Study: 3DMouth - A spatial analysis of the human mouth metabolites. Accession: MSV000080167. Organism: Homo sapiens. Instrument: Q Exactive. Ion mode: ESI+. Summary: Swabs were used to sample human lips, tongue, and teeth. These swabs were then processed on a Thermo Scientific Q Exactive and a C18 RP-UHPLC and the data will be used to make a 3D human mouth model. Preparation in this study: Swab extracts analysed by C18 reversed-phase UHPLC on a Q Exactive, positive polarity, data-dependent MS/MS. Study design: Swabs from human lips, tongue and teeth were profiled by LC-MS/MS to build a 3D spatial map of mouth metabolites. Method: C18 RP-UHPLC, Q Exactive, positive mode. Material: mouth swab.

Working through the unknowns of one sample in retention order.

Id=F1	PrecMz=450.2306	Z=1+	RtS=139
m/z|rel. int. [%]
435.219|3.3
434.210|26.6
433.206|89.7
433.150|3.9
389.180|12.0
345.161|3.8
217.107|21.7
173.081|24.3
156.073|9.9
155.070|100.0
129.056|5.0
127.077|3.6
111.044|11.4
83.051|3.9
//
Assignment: Likely 1,4,7,14,17,20-hexaoxacyclohexacosane-8,13,21,26-tetrone, O=C1CCCCC(=O)OCCOCCOC(=O)CCCCC(=O)OCCOCCO1 (C20H32O10, [M+NH4]+). (p = 0.74).
Peaks: 111.044 C6H7O2+ | 129.056 C6H9O3+ | 173.081 C8H13O4+ | 217.107 C10H17O5+ | 389.180 C18H29O9+ (C2H7NO lost) | 433.206 C20H33O10+ (NH3 lost)
Structure candidates for C20H32O10 [M+NH4]+, most likely first: 1,4,7,14,17,20-hexaoxacyclohexacosane-8,13,21,26-tetrone, O=C1CCCCC(=O)OCCOCCOC(=O)CCCCC(=O)OCCOCCO1 74% | none of these 26%

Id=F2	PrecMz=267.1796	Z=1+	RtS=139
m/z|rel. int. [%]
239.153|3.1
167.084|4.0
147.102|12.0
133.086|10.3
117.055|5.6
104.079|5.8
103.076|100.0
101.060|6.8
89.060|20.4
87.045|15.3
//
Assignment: Tentatively 2,5,8,11,14,17-Hexaoxaoctadecane, COCCOCCOCCOCCOCCOC (C12H26O6, [M+H]+). (p = 0.69).
Peaks: 87.045 C4H7O2+ | 89.060 C4H9O2+ | 101.060 C5H9O2+ | 103.076 C5H11O2+ | 117.055 C5H9O3+ | 147.102 C7H15O3+
Structure candidates for C12H26O6 [M+H]+, most likely first: 2,5,8,11,14,17-Hexaoxaoctadecane, COCCOCCOCCOCCOCCOC 69% | none of these 31%

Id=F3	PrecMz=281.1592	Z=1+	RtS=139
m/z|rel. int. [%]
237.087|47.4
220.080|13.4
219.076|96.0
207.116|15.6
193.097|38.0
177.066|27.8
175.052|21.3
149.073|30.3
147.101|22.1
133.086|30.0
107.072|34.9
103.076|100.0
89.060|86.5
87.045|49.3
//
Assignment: Ion C12H25O7+, likely [M+H]+ of C12H24O7; structure open. (p = 0.89).
Peaks: 87.045 C4H7O2+ | 89.060 C4H9O2+ | 103.076 C5H11O2+ | 107.072 C4H11O3+ | 147.101 C7H15O3+

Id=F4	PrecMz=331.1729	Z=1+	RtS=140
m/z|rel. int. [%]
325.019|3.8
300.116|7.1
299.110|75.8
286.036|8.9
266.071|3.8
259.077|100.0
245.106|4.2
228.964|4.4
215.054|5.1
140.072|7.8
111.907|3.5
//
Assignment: Ion C14H28NaO7+, likely [M+Na]+ of C14H28O7; structure open. Another ion of the same compound would help confirm this. (p = 0.75).
Peaks: 215.054 C7H12NaO6+ | 259.077 C9H16NaO7+ (C5H12 lost)

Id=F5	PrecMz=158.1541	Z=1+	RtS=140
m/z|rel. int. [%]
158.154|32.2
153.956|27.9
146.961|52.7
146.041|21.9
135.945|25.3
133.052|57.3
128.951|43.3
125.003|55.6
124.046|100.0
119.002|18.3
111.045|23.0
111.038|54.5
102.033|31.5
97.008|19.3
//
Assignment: Ion C9H20NO+, likely [M+H]+ of C9H19NO; structure open. Some main peaks are unassigned, so the spectrum may be mixed.

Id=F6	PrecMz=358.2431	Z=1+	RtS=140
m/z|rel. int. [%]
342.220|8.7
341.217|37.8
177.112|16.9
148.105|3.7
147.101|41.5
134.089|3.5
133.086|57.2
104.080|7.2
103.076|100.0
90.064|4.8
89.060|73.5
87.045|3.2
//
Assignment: Likely COCCOCCOCCOCCOCCOCCOCCO (C15H32O8, [M+NH4]+). (p = 0.76).
Peaks: 89.060 C4H9O2+ | 103.076 C5H11O2+ (piece *CCOCCOC) | 147.101 C7H15O3+ (piece *CCOCCOCCOC) | 177.112 C8H17O4+ | 341.217 C15H33O8+ (NH3 lost)
Structure candidates for C15H32O8 [M+NH4]+, most likely first: COCCOCCOCCOCCOCCOCCOCCO 76% | none of these 24%

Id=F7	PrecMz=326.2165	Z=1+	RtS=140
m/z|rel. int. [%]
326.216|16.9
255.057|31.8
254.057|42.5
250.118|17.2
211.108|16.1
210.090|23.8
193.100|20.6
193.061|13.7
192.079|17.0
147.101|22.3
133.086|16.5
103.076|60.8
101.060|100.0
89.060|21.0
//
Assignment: Ion C14H32NO7+, likely [M+NH4]+ of C14H28O7; structure open. (p = 0.80).
Peaks: 89.060 C4H9O2+ | 101.060 C5H9O2+ | 103.076 C5H11O2+ | 147.101 C7H15O3+ | 326.216 C14H32NO7+ precursor

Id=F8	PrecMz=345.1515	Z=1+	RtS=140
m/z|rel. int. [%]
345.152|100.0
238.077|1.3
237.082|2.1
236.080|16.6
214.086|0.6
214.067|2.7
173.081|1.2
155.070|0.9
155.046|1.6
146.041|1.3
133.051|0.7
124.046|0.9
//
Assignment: The ion is C14H26NaO8+. Another ion of the same compound would help confirm this.

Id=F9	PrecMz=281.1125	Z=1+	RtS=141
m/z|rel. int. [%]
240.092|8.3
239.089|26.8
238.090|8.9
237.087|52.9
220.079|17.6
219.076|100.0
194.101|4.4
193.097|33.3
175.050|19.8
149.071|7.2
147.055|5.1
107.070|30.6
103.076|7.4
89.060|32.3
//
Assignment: Ion formula probably C13H17N2O5+. Another ion of the same compound would help confirm this. (p = 0.52).
Peaks: 89.060 C4H9O2+ | 103.076 C5H11O2+ | 107.070 C4H11O3+ | 147.055 C8H7N2O+ | 149.071 C8H9N2O+ | 175.050 C9H7N2O2+ | 193.097 C10H13N2O2+ (C3H4O3 lost) | 219.076 C11H11N2O3+ (C2H6O2 lost) | 237.087 C11H13N2O4+ (C2H4O lost)

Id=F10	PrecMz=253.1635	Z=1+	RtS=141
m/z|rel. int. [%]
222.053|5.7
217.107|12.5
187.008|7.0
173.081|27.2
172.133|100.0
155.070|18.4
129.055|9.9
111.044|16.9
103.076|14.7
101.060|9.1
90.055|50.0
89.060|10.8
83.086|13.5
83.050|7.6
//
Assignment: The ion is C11H25O6+. This scan alone may not settle the call. Some main peaks are unassigned, so the spectrum may be mixed.

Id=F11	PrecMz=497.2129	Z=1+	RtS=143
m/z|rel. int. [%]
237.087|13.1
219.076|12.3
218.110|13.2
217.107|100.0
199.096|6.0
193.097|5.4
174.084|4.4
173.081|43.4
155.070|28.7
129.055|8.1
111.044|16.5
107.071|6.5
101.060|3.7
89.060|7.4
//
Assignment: Likely magnesium adduct ion: MgC17H37N4O9S+. This scan alone may not settle the call. (p = 0.61)

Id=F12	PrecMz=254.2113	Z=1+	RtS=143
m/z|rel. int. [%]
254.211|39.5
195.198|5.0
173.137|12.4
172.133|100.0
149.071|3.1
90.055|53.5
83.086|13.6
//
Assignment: Ion formula probably C15H28NO2+. (p = 0.55).
Peaks: 83.086 C6H11+ | 90.055 C3H8NO2+ | 172.133 C9H18NO2+ (C6H10 lost) | 254.211 C15H28NO2+ precursor

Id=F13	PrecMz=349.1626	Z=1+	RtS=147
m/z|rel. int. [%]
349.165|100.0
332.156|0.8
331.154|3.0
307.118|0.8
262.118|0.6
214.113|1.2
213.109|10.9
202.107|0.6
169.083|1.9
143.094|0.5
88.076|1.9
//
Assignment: Neutral losses: H2O to 331.154. Low-mass fragments fit 88.076 C4H10NO+. Formula candidates: C14H25N2O8+ 0.28. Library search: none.

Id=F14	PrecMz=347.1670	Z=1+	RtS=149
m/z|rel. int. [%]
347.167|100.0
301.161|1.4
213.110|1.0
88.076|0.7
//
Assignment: Ion C14H28NaO8+, likely [M+Na]+ of C14H28O8; structure open. Another ion of the same compound would help confirm this. (p = 0.73).
Peaks: 213.110 C9H18NaO4+ | 301.161 C13H26NaO6+ (CH2O2 lost) | 347.167 C14H28NaO8+ precursor

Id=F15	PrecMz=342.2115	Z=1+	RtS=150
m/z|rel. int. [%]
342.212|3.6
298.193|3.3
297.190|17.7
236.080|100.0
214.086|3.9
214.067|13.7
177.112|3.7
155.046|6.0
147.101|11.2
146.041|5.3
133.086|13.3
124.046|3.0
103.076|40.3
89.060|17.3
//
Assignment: Ion C14H32NO8+, likely [M+NH4]+ of C14H28O8; structure open. This scan alone may not settle the call. (p = 0.73).
Peaks: 89.060 C4H9O2+ | 103.076 C5H11O2+ | 147.101 C7H15O3+ | 297.190 C13H29O7+ (CH3NO lost) | 342.212 C14H32NO8+ precursor
Structure candidates for C14H28O8 [M+NH4]+, most likely first: COCCOCCOCCOCCOCCOCCOC=O 24% | none of these 76%

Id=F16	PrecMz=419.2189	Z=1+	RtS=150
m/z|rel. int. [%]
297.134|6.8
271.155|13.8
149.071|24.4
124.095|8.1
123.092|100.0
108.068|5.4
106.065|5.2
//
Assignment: Tentatively Cc1ccc(NC(=O)NC(C)c2ccccn2)cc1NC(=O)NC(C)c1ccccn1 or a related isomer (C23H26N6O2, [M+H]+). (p = 0.51).
Peaks: 106.065 C7H8N+ | 123.092 C7H11N2+ | 149.071 C8H9N2O+ | 271.155 C15H19N4O+ | 297.134 C16H17N4O2+

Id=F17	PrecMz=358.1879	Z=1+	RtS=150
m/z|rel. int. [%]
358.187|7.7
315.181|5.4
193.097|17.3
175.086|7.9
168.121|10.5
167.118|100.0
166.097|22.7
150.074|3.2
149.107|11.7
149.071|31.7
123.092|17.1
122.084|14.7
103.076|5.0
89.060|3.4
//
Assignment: Ion C18H24N5O3+, likely [M+H]+ of C18H23N5O3; structure open. (p = 0.86).
Peaks: 103.076 C5H11O2+ | 123.092 C7H11N2+ | 149.071 C8H9N2O+ | 149.107 C9H13N2+ | 166.097 C8H12N3O+ | 167.118 C9H15N2O+ | 175.086 C10H11N2O+ | 193.097 C10H13N2O2+ | 315.181 C17H23N4O2+ (HNCO lost) | 358.187 C18H24N5O3+ precursor

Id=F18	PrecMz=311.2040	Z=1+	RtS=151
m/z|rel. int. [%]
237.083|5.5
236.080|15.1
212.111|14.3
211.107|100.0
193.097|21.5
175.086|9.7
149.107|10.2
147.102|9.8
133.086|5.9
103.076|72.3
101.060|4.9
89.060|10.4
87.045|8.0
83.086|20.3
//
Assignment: Ion formula probably C14H31O7+. Another ion of the same compound would help confirm this. Some main peaks are unassigned, so the spectrum may be mixed.

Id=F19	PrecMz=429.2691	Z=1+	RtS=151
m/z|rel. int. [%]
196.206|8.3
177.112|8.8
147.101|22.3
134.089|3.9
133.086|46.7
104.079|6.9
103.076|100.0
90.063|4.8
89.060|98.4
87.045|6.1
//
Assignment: Likely nonaethylene glycol monomethyl ether, COCCOCCOCCOCCOCCOCCOCCOCCOCCO (C19H40O10, [M+H]+). (p = 0.76).
Peaks: 87.045 C4H7O2+ | 89.060 C4H9O2+ | 103.076 C5H11O2+ (piece *CCOCCOC) | 147.101 C7H15O3+ (piece *CCOCCOCCOC) | 177.112 C8H17O4+
Structure candidates for C19H40O10 [M+H]+, most likely first: nonaethylene glycol monomethyl ether, COCCOCCOCCOCCOCCOCCOCCOCCOCCO 76% | none of these 24%

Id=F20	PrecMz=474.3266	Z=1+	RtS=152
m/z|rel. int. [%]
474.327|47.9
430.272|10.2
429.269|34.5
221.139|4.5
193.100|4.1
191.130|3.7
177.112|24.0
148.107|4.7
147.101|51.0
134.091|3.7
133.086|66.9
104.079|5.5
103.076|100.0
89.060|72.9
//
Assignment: Ion C21H48NO10+, likely [M+NH4]+ of C21H44O10; structure open. This scan alone may not settle the call. (p = 0.91).
Peaks: 89.060 C4H9O2+ | 103.076 C5H11O2+ | 147.101 C7H15O3+ | 177.112 C8H17O4+ | 193.100 C15H13+ | 221.139 C10H21O5+ | 429.269 C19H41O10+ (C2H7N lost) | 474.327 C21H48NO10+ precursor

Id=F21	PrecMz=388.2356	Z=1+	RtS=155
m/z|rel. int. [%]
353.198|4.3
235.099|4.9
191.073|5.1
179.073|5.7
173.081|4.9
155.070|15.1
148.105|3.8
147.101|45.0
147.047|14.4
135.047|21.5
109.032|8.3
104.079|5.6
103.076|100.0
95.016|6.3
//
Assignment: No confident formula. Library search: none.

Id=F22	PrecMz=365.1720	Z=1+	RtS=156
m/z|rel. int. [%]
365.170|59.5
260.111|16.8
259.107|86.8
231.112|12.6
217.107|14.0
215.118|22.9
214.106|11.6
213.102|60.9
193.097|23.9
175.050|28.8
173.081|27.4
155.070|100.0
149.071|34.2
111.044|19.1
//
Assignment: Ion C18H25N2O6+, likely [M+H]+ of C18H24N2O6; structure open. (p = 0.89).
Peaks: 111.044 C6H7O2+ | 149.071 C8H9N2O+ | 173.081 C8H13O4+ | 175.050 C9H7N2O2+ | 193.097 C10H13N2O2+ | 213.102 C13H13N2O+ | 215.118 C13H15N2O+ | 217.107 C10H17O5+ | 231.112 C13H15N2O2+ | 259.107 C14H15N2O3+ | 365.170 C18H25N2O6+ precursor

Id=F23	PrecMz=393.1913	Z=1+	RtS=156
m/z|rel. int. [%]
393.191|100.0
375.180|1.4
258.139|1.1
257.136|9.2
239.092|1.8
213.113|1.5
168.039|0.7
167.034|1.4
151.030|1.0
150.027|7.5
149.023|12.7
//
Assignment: Ion formula probably C16H34KO8+. Another ion of the same compound would help confirm this.

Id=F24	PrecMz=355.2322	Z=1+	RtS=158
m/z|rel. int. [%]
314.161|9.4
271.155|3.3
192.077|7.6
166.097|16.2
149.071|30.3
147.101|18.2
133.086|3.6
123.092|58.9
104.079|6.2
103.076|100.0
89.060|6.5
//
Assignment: Tentatively COCCOCCOCCOCCOCCOCCOCCOC (C16H34O8, [M+H]+). (p = 0.67).
Peaks: 89.060 C4H9O2+ | 103.076 C5H11O2+ | 147.101 C7H15O3+
Structure candidates for C16H34O8 [M+H]+, most likely first: COCCOCCOCCOCCOCCOCCOCCOC 67% | none of these 33%

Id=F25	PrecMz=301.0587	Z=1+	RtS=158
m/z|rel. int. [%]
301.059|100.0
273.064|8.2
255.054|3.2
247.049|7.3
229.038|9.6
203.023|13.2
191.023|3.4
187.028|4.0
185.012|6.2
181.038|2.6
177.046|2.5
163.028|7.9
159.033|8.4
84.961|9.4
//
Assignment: Likely metal adduct ion. (p = 0.79)

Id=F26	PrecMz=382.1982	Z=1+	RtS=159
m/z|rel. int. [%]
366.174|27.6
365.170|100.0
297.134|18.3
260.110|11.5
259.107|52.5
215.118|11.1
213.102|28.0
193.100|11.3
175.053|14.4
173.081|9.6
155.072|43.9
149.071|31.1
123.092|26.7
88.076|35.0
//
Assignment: Neutral losses: NH3 to 365.170. Formula candidates: C18H28N3O6+ 0.74; C16H29N3NaO6+ 0.14. If C18H28N3O6+: main product ions: 365.170 C18H25N2O6+, 297.134 C15H21O6+, 215.118 C13H15N2O+, 175.053 C9H7N2O2+, 173.081 C8H13O4+, 149.071 C8H9N2O+, 123.092 C7H11N2+, 88.076 C4H10NO+. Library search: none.

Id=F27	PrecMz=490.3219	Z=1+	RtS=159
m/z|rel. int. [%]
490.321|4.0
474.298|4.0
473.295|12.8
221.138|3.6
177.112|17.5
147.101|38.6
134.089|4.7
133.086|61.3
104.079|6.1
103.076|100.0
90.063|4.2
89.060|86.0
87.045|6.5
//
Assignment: Likely COCCOCCOCCOCCOCCOCCOCCOCCOCCOCCO (C21H44O11, [M+NH4]+). (p = 0.75).
Peaks: 87.045 C4H7O2+ | 89.060 C4H9O2+ | 103.076 C5H11O2+ (piece *CCOCCOC) | 147.101 C7H15O3+ (piece *CCOCCOCCOC) | 177.112 C8H17O4+ | 473.295 C21H45O11+ (NH3 lost) | 490.321 C21H48NO11+ precursor
Structure candidates for C21H44O11 [M+NH4]+, most likely first: COCCOCCOCCOCCOCCOCCOCCOCCOCCOCCO 75% | none of these 25%

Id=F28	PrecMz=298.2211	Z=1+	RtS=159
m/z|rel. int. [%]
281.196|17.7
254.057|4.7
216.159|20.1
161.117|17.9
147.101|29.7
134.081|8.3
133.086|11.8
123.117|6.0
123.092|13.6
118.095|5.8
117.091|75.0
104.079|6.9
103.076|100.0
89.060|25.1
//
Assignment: Ion formula probably C13H32NO6+. (p = 0.57).
Peaks: 89.060 C4H9O2+ | 103.076 C5H11O2+ | 117.091 C6H13O2+ | 123.117 C9H15+ | 147.101 C7H15O3+ | 161.117 C8H17O3+ | 216.159 C11H22NO3+ (C2H10O3 lost) | 281.196 C13H29O6+ (NH3 lost)

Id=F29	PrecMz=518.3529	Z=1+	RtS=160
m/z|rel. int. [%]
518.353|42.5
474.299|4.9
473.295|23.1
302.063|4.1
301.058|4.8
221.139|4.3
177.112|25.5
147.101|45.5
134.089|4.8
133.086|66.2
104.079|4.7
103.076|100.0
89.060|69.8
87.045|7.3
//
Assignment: Neutral losses: C2H7N to 473.295. Low-mass fragments fit 89.060 C4H9O2+, 87.045 C4H7O2+. No confident formula. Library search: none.
